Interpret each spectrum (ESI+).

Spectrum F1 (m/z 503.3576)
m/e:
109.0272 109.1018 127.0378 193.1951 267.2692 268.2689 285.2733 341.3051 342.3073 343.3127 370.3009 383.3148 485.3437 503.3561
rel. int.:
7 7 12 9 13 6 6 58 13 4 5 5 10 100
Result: Tentative composition C27H51O8+. Confidence 0.79. Observed at 7.0 min.
Assigned peaks: 109.0272 C6H5O2+; 109.1018 C8H13+; 127.0378 C6H7O3+; 193.1951 C14H25+; 267.2692 C18H35O+; 341.3051 C21H41O3+; 383.3148 C23H43O4+; 485.3437 C27H49O7+ (loss of H2O); 503.3561 precursor

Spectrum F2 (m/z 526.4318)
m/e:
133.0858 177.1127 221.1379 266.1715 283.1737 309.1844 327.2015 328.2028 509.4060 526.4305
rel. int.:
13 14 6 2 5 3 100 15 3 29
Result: Ion C27H60NO8+, likely [M+NH4]+ of C27H56O8; structure open. Confidence 0.89. Observed at 7.1 min.
Assigned peaks: 283.1737 C12H27O7+; 327.2015 C14H31O8+; 526.4305 precursor

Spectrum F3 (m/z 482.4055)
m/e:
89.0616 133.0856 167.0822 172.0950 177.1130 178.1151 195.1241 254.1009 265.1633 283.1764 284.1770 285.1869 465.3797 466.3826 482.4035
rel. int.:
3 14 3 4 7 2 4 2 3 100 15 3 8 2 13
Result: Ion C25H56NO7+, likely [M+NH4]+ of C25H52O7; structure open. Confidence 0.85. Observed at 7.1 min.
Possible structures for C25H52O7 [M+NH4]+ (probability): 24% CCCCCCCCCCCCCOCCOCCOCCOCCOCCOCCO; 8% CCCCCCCCCCCC(C)OCCOCCOCCOCCOCCOCCO (in silico); 68% not listed
Assigned peaks: 283.1764 C12H27O7+; 465.3797 C25H53O7+ (loss of NH3); 482.4035 precursor

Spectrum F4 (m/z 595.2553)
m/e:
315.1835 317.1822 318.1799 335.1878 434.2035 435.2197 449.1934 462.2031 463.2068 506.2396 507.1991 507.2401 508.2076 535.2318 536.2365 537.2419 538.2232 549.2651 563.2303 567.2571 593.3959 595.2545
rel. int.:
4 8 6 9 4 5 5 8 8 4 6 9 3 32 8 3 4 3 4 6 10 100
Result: Tentative composition C34H35N4O6+. Confidence 0.57. Observed at 7.4 min.
Possible structures for C34H34N4O6 [M+H]+ (probability): 5% C=C(O)c1c(C)c2[nH]c1=CC1=C(C)C(=C(C)O)C(=N1)C=C1N=C(C=C3N=C(C=2)C(C)=C3CCC(=O)O)C(CCC(=O)O)=C1C; 5% C=CC1=C(C)C(=O)N2CCc3c([nH]c(C=c4[nH]c5c(c4CCC(=O)O)CCC4=C(CC)C(=O)N=C4C=5)c3CCC(=O)O)C=C12; 90% not listed
Assigned peaks: 318.1799 C17H24N3O3+; 435.2197 C28H27N4O+; 449.1934 C27H29O6+; 507.1991 C30H27N4O4+ (loss of C4H8O2); 507.2401 C31H31N4O3+ (loss of C3H4O3); 508.2076 C30H28N4O4+•; 535.2318 C32H31N4O4+ (loss of C2H4O2); 538.2232 C33H32NO6+ (loss of CH3N3); 563.2303 C33H31N4O5+ (loss of CH4O); 567.2571 C33H35N4O5+ (loss of CO); 595.2545 precursor

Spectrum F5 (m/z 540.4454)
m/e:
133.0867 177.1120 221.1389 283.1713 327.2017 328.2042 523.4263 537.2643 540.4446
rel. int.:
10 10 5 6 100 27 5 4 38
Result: Ion C28H62NO8+, likely [M+NH4]+ of C28H58O8; structure open. Confidence 0.86. Observed at 7.7 min.
Possible structures for C28H58O8 [M+NH4]+ (probability): 10% CCCCCCCCCCCCCCOCCOCCOCCOCCOCCOCCOCCO; 4% CCCCCCCCCCCCC(C)OCCOCCOCCOCCOCCOCCOCCO (in silico); 86% not listed
Assigned peaks: 327.2017 C14H31O8+; 540.4446 precursor

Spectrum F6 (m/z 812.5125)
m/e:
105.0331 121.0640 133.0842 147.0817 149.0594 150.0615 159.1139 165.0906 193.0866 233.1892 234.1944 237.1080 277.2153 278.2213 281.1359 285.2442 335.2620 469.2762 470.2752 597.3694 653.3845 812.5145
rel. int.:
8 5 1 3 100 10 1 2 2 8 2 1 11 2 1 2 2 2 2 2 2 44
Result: Tentatively CCCCCCCCc1ccc(OCCOCCOCCOCCOCCOCCOCCOCCOCCOCCOCCOC(=O)c2ccccc2)cc1 (C43H70O13, [M+NH4]+). Confidence 0.61. Observed at 7.7 min.
Possible structures for C43H70O13 [M+NH4]+ (probability): 61% CCCCCCCCc1ccc(OCCOCCOCCOCCOCCOCCOCCOCCOCCOCCOCCOC(=O)c2ccccc2)cc1; 3% CC(C)(C)CC(C)(C)c1ccc(OCCOCCOCCOCCOCCOCCOCCOCCOCCOCCOCCOC(=O)c2ccccc2)cc1 (in silico); 36% not listed
Assigned peaks: 105.0331 C7H5O+; 121.0640 C8H9O+; 149.0594 C9H9O2+; 233.1892 C16H25O+; 277.2153 C18H29O2+; 812.5145 precursor

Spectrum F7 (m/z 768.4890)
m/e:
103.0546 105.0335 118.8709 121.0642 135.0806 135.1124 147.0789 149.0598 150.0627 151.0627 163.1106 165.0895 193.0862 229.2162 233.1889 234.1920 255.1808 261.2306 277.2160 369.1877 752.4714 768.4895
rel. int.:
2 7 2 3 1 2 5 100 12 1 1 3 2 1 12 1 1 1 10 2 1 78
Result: Ion C41H70NO12+, likely [M+NH4]+ of C41H66O12; structure open. Confidence 0.88. Observed at 7.8 min.
Possible structures for C41H66O12 [M+NH4]+ (probability): 46% CCCCCCCCc1ccc(OCCOCCOCCOCCOCCOCCOCCOCCOCCOCCOC(=O)c2ccccc2)cc1; 7% CC(C)(C)CC(C)(C)c1ccc(OCCOCCOCCOCCOCCOCCOCCOCCOCCOCCOC(=O)c2ccccc2)cc1 (in silico); 47% not listed
Assigned peaks: 105.0335 C7H5O+; 149.0598 C9H9O2+; 233.1889 C16H25O+; 277.2160 C18H29O2+; 768.4895 precursor

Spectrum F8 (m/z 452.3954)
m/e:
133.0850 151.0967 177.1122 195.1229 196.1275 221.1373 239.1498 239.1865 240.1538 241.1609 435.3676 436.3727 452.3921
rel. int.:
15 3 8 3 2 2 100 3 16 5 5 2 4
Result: [M+NH4]+ of C24H50O6; a weak lead is CCCCCCCCCCCCCCOCCOCCOCCOCCOCCO or something close to it. Confidence 0.50. Observed at 7.8 min.
Possible structures for C24H50O6 [M+NH4]+ (probability): 43% CCCCCCCCCCCCCCOCCOCCOCCOCCOCCO; 5% CCCCCCCCCCCCC(C)OCCOCCOCCOCCOCCO (in silico); 52% not listed
Assigned peaks: 239.1498 C10H23O6+; 435.3676 C24H51O6+ (loss of NH3); 452.3921 precursor

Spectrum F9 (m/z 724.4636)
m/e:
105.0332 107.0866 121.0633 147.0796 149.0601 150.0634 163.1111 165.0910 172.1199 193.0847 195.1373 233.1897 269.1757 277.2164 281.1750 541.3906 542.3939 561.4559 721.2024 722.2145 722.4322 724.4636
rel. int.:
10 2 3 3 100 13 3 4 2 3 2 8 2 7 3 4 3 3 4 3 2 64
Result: [M+NH4]+ of C39H62O11; a weak lead is CCCCCCCCc1ccc(OCCOCCOCCOCCOCCOCCOCCOCCOCCOC(=O)c2ccccc2)cc1 or something close to it. Confidence 0.52. Observed at 7.8 min.
Possible structures for C39H62O11 [M+NH4]+ (probability): 43% CCCCCCCCc1ccc(OCCOCCOCCOCCOCCOCCOCCOCCOCCOC(=O)c2ccccc2)cc1; 8% CC(C)(C)CC(C)(C)c1ccc(OCCOCCOCCOCCOCCOCCOCCOCCOCCOC(=O)c2ccccc2)cc1 (in silico); 49% not listed
Assigned peaks: 105.0332 C7H5O+; 149.0601 C9H9O2+; 233.1897 C16H25O+; 277.2164 C18H29O2+; 724.4636 precursor

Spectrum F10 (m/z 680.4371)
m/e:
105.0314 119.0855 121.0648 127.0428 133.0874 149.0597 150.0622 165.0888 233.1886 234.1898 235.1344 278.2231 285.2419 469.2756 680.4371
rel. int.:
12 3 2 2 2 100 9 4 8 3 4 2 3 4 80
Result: Tentatively CCCCCCCCc1ccc(OCCOCCOCCOCCOCCOCCOCCOCCOC(=O)c2ccccc2)cc1 (C37H58O10, [M+NH4]+). Confidence 0.66. Observed at 7.9 min.
Possible structures for C37H58O10 [M+NH4]+ (probability): 66% CCCCCCCCc1ccc(OCCOCCOCCOCCOCCOCCOCCOCCOC(=O)c2ccccc2)cc1; 34% not listed
Assigned peaks: 149.0597 C9H9O2+; 233.1886 C16H25O+; 680.4371 precursor

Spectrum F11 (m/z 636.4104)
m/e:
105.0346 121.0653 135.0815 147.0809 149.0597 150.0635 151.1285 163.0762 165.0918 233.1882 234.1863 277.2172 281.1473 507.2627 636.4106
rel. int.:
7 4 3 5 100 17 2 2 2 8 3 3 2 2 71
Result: Ion C35H58NO9+, likely [M+NH4]+ of C35H54O9; structure open. Class: Benzene and substituted derivatives. Confidence 0.89. Observed at 8.0 min.
Possible structures for C35H54O9 [M+NH4]+ (probability): 17% CC(C)(C)CC(C)(C)c1ccc(OCCOCCOCCOCCOCCOCCOCCOC(=O)c2ccccc2)cc1 (in silico); 4% CCCCCCCCc1ccc(OCCOCCOCCOCCOCCOCCOCCOC(=O)c2ccccc2)cc1; 79% not listed
Assigned peaks: 147.0809 C10H11O+; 149.0597 C9H9O2+; 636.4106 precursor

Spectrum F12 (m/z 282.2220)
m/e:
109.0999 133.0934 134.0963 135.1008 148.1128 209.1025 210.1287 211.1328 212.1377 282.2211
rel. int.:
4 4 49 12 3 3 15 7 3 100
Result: Ion C20H28N+, likely [M+H]+ of C20H27N; structure open. Class: Benzene and substituted derivatives. This scan alone may not settle the call. Confidence 0.92. Observed at 8.5 min.
Possible structures for C20H27N [M+H]+ (probability): 29% N-phenyl-4-(2,4,4-trimethylpentan-2-yl)aniline, CC(C)(C)CC(C)(C)c1ccc(Nc2ccccc2)cc1; 3% DBDPA, CC(C)(C)c1ccc(Nc2ccc(C(C)(C)C)cc2)cc1; 68% not listed
Assigned peaks: 134.0963 C9H12N+; 148.1128 C10H14N+; 210.1287 C15H16N+ (loss of C5H12); 282.2211 precursor

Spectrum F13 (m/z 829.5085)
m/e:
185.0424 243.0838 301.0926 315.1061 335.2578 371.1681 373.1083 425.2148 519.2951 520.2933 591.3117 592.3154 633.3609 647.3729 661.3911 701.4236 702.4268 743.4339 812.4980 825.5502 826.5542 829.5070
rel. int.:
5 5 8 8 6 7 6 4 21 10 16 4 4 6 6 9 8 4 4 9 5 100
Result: No confident formula. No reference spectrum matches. Observed at 8.9 min.

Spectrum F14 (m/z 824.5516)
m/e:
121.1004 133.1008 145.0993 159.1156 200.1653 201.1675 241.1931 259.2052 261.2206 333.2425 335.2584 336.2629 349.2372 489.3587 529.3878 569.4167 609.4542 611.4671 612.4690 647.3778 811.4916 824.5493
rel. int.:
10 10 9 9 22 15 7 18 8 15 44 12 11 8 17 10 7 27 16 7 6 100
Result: Fragments with one fitting formula: 133.1008 C10H13+, 121.1004 C9H13+. No confident formula. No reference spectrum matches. Observed at 8.9 min.

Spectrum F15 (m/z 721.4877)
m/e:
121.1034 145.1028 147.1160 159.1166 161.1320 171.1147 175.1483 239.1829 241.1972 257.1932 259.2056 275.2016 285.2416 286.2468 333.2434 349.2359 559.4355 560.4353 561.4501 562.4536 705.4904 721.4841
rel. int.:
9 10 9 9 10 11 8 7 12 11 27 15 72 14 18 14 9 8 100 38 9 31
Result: Fragments with one fitting formula: 161.1320 C12H17+, 159.1166 C12H15+, 147.1160 C11H15+. No confident formula. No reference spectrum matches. Observed at 9.1 min.

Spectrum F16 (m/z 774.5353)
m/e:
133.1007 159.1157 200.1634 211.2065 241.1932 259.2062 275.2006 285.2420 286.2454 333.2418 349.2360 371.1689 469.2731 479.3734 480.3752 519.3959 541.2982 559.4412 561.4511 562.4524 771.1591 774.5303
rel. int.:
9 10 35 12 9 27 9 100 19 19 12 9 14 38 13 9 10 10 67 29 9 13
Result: Fragments with one fitting formula: 133.1007 C10H13+. No confident formula. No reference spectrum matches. Observed at 9.1 min.

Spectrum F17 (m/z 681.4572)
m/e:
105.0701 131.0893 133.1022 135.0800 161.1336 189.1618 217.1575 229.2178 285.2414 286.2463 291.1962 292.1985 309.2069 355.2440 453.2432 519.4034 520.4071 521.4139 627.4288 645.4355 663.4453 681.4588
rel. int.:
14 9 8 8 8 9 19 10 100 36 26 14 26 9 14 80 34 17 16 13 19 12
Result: Tentative composition C38H65O10+. Confidence 0.59. Observed at 9.1 min.
Assigned peaks: 105.0701 C8H9+; 133.1022 C10H13+; 135.0800 C9H11O+; 217.1575 C15H21O+; 285.2414 C17H33O3+; 291.1962 C18H27O3+; 309.2069 C18H29O4+; 355.2440 C27H31+; 519.4034 C32H55O5+; 627.4288 C38H59O7+ (loss of 3 H2O); 645.4355 C38H61O8+ (loss of 2 H2O); 663.4453 C38H63O9+ (loss of H2O); 681.4588 precursor

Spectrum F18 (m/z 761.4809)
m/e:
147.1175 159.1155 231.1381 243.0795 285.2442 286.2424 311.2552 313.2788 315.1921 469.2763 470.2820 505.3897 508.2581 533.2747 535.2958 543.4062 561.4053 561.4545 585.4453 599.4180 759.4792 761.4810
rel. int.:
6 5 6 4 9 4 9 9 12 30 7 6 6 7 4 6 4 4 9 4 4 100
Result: Losses from the precursor: C6H8O6 to 585.4453. Fragments with one fitting formula: 147.1175 C11H15+. No confident formula. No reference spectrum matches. Observed at 9.3 min.

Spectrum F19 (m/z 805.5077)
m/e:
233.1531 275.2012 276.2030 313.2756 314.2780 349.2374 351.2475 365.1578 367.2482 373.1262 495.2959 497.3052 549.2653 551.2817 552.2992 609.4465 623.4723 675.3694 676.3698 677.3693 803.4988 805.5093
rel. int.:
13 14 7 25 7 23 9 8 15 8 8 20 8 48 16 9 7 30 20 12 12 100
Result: Tentative composition C43H74NaO12+. This scan alone may not settle the call. Confidence 0.68. Observed at 9.4 min.
Assigned peaks: 233.1531 C15H21O2+; 275.2012 C18H27O2+; 313.2756 C19H37O3+; 349.2374 C21H33O4+; 367.2482 C21H35O5+; 497.3052 C25H46NaO8+; 549.2653 C27H42NaO10+; 609.4465 C37H62NaO5+; 623.4723 C33H67O10+; 675.3694 C35H56NaO11+; 805.5093 precursor

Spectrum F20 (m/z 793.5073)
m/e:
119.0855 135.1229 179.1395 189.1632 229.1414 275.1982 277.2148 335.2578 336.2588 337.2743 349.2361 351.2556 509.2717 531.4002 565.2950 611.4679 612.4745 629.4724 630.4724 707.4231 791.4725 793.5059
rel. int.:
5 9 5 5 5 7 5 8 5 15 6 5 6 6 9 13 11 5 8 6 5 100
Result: Fragments with one fitting formula: 119.0855 C9H11+. No confident formula. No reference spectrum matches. Observed at 9.5 min.

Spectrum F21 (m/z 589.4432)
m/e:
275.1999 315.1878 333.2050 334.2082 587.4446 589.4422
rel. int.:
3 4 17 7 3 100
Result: Tentative composition C34H62NaO6+. This scan alone may not settle the call. Confidence 0.75. Observed at 9.5 min.
Assigned peaks: 333.2050 C18H30NaO4+; 589.4422 precursor

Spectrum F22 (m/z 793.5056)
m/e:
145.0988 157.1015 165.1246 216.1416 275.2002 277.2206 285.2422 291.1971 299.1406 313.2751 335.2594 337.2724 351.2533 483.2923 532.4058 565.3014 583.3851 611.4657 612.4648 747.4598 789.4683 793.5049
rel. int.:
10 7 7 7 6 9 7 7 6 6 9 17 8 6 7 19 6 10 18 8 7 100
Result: Losses from the precursor: C2H6O to 747.4598. Fragments with one fitting formula: 157.1015 C12H13+. No confident formula. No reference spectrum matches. Observed at 9.6 min.

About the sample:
Organism or sample type: Cyanobacteria
MS platform: maXis
Title: Cyanobacteria Plate 32 33 34
Repository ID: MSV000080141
